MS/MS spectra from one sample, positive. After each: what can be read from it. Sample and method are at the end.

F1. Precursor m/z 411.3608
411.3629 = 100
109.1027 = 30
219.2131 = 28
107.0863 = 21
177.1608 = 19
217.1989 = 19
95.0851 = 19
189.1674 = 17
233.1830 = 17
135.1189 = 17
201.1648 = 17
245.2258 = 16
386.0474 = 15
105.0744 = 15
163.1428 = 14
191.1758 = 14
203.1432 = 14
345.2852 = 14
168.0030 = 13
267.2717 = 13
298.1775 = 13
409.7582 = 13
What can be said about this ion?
Best ion formula, uncertain: C29H47O+. The call may need more than this one scan. Some main peaks are unassigned, so the spectrum may be mixed. Retention 8.6 min.

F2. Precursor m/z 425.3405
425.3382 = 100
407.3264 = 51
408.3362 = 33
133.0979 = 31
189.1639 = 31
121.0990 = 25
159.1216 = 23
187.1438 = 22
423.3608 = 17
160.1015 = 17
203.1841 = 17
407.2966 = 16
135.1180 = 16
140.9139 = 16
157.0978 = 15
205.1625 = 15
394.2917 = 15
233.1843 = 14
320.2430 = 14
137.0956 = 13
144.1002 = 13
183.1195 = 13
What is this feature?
Best ion formula, uncertain: C29H45O2+. Some main peaks are unassigned, so the spectrum may be mixed. Retention 8.7 min.

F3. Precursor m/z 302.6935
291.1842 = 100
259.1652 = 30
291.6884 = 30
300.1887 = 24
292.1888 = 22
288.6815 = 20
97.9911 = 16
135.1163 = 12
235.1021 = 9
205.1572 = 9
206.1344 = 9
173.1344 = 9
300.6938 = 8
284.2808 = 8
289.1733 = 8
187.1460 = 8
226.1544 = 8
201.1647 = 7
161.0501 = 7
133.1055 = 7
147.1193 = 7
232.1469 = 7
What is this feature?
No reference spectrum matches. Formula: undetermined. Retention 8.7 min.

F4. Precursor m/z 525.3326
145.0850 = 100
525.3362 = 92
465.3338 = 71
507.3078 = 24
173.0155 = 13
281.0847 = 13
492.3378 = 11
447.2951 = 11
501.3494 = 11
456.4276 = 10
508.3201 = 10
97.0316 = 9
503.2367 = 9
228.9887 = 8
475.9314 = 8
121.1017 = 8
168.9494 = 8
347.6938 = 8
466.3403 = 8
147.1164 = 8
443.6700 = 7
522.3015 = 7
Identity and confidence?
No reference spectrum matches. Formula: undetermined. By mass alone: 121.1017 C9H13+. Retention 8.7 min.

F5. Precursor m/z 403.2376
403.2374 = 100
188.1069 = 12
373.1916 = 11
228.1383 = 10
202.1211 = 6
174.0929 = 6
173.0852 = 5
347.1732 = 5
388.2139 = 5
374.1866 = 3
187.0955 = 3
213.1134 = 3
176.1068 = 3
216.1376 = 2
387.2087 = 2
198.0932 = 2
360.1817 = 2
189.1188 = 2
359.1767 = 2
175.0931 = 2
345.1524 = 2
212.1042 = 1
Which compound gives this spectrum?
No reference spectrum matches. Ranked ion formulas (unconfirmed): C26H31N2O2+ (81% of fragment height); C18H35N4O4S+ (89% of fragment height). Top candidate: [M+H]+ of C26H30N2O2. If C26H31N2O2+: assigned ions: 387.2087 C25H27N2O2+, 373.1916 C24H25N2O2+, 359.1767 C23H23N2O2+, 347.1732 C22H23N2O2+, 228.1383 C15H18NO+, 216.1376 C14H18NO+, 202.1211 C13H16NO+, 198.0932 C13H12NO+, 188.1069 C12H14NO+, 176.1068 C11H14NO+, 174.0929 C11H12NO+. Losses from the precursor: C4H8 to 347.1732. Retention 8.8 min.

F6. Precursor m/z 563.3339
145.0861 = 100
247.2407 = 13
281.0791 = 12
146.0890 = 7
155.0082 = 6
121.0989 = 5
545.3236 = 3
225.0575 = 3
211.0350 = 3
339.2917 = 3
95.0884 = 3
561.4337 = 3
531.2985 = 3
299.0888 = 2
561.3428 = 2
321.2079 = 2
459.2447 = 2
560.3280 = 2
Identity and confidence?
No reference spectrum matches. Ranked ion formulas (unconfirmed): C30H47N2O8+ (73% of fragment height). Retention 8.8 min.

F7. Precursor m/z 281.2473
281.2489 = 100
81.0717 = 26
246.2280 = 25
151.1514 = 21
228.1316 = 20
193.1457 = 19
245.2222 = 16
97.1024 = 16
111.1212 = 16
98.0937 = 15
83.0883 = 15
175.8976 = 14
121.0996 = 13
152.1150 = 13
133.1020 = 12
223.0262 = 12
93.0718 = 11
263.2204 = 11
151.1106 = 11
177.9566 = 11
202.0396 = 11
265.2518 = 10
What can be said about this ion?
Best ion formula, uncertain: C18H33O2+. Some main peaks are unassigned, so the spectrum may be mixed. Retention 8.8 min.

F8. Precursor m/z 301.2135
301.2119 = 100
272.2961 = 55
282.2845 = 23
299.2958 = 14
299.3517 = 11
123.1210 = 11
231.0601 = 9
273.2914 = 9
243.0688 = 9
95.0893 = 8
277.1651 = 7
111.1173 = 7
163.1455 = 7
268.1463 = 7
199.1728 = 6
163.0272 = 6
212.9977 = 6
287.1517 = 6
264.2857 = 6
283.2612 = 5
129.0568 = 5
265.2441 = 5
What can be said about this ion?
Composition C18H30NaO2+; not identified further. Another ion of the same compound would help confirm this. Retention 9.0 min.

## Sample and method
Organism or sample type: Mus musculus
Instrument: Bruker impact HD (Q-TOF)
Preparation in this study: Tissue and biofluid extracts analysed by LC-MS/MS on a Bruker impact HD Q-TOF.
Treatment: poly(I:C) (maternal immune stimulation)
Time: embryonic day 17.5
Study: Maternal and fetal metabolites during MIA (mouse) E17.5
